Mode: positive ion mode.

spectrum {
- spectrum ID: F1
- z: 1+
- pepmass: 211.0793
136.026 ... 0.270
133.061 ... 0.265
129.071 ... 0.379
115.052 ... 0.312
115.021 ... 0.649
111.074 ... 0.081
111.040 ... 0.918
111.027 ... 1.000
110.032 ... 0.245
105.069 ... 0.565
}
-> Ion formula probably C11H15O2S+. (p = 0.61). Elutes at 184 s.
Assigned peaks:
105.069: C8H9+
111.027: C6H7S+
115.021: C5H7OS+ loss of C6H8O
129.071: C10H9+ loss of CH6O2S

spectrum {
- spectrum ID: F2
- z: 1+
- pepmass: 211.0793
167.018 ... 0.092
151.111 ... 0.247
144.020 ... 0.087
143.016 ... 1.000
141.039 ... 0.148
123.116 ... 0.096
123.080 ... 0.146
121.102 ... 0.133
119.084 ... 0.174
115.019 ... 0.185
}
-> Ion C11H15O2S+, likely [M+H]+ of C11H14O2S; structure open. (p = 0.81). Elutes at 184 s.
Ranked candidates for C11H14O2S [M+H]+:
Lopac-T-9567, C=CC(C)=CC1(C)SC(=O)C(C)=C1O 0.29
6-(4-methylsulfanylpent-3-enyl)pyran-2-one, CSC(C)=CCCc1cccc(=O)o1 0.05
not listed 0.66
Assigned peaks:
119.084: C9H11+ loss of C2H4O2S
123.080: C8H11O+ loss of C3H4OS
123.116: C9H15+ loss of C2O2S
143.016: C6H7O2S+ loss of C5H8
151.111: C10H15O+ loss of COS

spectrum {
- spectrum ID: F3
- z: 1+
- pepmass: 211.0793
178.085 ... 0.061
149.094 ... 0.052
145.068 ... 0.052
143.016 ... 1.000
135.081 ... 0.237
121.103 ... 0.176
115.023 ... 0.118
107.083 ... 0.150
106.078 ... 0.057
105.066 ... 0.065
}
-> Ion C11H15O2S+, likely [M+H]+ of C11H14O2S; structure open. (p = 0.76). Elutes at 186 s.
Ranked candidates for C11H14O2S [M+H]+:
Lopac-T-9567, C=CC(C)=CC1(C)SC(=O)C(C)=C1O 0.19
cyclopentylsulfonylbenzene, O=S(=O)(c1ccccc1)C1CCCC1 0.04
not listed 0.77
Assigned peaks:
135.081: C9H11O+ loss of C2H4OS
143.016: C6H7O2S+ loss of C5H8
145.068: C7H13OS+ loss of C4H2O

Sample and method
Species: Salinispora oceanensis
Mass spectrometer: 6520 Quadrupole Time-of-Flight LC/MS
This injection: setting: isolation site: Fiji; medium: A1 medium; strain: CNT_403; time: day 7; extract: ethyl acetate
Dataset: Salinispora chemotyping project
